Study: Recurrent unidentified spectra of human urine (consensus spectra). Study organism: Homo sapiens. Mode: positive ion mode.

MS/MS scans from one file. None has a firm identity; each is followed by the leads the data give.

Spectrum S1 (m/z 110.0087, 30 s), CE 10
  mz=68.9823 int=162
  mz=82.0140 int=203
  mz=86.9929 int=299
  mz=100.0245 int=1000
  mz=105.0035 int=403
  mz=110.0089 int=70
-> Likely magnesium adduct ion: MgC3H4NO2+.

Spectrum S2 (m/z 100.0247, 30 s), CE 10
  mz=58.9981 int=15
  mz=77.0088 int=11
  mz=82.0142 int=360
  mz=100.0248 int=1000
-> Likely magnesium adduct ion: MgC2H6NO2+. A better scan would help confirm this.

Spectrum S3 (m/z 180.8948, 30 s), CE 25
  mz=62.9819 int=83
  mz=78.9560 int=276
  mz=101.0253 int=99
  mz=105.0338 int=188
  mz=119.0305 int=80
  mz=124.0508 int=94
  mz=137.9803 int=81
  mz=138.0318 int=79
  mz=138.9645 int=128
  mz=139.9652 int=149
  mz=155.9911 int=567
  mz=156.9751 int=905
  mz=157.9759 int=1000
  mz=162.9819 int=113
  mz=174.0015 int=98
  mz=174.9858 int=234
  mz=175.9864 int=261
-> Reads as inorganic or metal-containing ion.

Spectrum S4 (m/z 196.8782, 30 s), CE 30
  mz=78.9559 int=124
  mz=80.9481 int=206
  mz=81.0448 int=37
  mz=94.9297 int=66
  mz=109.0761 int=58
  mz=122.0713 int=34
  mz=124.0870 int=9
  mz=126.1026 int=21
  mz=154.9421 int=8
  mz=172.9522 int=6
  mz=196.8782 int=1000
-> Reads as inorganic or metal-containing ion.

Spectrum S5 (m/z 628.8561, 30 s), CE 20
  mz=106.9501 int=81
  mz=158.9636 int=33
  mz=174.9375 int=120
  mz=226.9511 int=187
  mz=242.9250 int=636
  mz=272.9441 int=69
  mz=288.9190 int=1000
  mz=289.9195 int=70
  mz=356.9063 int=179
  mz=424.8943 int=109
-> Reads as inorganic or metal-containing ion.

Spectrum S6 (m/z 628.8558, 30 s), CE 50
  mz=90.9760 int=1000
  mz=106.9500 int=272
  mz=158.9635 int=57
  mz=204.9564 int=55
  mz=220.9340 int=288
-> Reads as inorganic or metal-containing ion.

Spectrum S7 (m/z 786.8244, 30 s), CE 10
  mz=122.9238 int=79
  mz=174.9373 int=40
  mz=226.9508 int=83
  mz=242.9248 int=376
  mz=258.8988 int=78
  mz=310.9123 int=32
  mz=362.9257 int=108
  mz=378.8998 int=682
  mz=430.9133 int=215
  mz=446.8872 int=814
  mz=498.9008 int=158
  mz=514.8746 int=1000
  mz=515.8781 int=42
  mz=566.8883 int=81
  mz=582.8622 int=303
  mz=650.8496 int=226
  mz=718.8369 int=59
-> Likely salt cluster ion: C11H7O18F6Na9K+.

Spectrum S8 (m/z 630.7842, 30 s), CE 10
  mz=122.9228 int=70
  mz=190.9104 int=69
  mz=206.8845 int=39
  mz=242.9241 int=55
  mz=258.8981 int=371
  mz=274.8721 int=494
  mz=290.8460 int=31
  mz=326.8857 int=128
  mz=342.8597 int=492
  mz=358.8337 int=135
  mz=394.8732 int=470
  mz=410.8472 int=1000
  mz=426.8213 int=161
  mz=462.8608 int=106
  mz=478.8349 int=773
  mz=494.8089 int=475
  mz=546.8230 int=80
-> Reads as inorganic or metal-containing ion.

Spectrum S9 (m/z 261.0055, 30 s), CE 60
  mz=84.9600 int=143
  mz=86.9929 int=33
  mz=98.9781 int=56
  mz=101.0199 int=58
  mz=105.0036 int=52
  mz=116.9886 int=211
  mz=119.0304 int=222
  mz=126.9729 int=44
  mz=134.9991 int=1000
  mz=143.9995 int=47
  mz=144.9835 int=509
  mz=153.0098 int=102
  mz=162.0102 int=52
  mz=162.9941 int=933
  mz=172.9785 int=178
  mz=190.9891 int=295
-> Reads as metal adduct ion. A better scan would help confirm this.

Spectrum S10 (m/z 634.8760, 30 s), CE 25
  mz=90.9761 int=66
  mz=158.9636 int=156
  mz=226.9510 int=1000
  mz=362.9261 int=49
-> Reads as inorganic or metal-containing ion.

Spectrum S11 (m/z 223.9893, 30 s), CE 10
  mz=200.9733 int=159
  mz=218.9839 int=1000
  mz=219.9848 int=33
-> Reads as inorganic or metal-containing ion.

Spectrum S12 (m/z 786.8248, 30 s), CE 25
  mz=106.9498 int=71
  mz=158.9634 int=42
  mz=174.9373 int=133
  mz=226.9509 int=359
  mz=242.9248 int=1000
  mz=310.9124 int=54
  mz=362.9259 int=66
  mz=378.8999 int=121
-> Likely salt cluster ion: C11H7O18F6Na9K+.

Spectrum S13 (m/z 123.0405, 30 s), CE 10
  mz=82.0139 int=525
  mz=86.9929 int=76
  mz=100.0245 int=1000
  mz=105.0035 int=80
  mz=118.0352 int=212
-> Likely magnesium adduct ion: MgC4H7N2O+.

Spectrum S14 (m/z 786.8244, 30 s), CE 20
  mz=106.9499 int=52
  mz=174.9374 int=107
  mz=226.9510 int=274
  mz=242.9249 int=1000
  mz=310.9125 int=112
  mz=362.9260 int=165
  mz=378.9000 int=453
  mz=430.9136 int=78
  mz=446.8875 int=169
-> Likely salt cluster ion: C11H7O18F6Na9K+.

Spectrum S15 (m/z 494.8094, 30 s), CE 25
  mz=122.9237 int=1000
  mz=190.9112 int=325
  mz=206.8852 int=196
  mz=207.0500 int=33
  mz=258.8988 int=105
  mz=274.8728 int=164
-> Reads as inorganic or metal-containing ion.

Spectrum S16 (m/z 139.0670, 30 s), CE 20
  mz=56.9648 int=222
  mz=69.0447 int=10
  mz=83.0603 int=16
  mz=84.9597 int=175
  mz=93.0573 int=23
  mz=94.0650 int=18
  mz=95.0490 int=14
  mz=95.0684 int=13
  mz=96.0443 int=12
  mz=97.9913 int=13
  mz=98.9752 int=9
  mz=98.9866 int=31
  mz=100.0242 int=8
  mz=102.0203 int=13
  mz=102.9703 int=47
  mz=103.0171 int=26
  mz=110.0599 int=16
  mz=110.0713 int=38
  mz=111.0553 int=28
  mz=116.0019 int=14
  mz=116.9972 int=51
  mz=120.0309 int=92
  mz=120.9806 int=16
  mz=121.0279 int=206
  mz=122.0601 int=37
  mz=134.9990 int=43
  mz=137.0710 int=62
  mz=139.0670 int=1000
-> Likely calcium adduct ion: CaC6H13N+.

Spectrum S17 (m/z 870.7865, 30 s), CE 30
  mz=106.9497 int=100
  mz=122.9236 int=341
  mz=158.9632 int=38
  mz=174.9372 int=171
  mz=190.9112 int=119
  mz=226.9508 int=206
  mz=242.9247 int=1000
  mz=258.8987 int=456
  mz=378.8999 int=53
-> Likely salt cluster ion: C12O12F18Na5K2+.

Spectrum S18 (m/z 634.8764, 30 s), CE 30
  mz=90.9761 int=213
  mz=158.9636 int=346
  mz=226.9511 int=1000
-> Reads as inorganic or metal-containing ion.

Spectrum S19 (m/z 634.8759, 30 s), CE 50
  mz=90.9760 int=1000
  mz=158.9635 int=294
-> Likely salt cluster ion: C9H9O18Na10+.
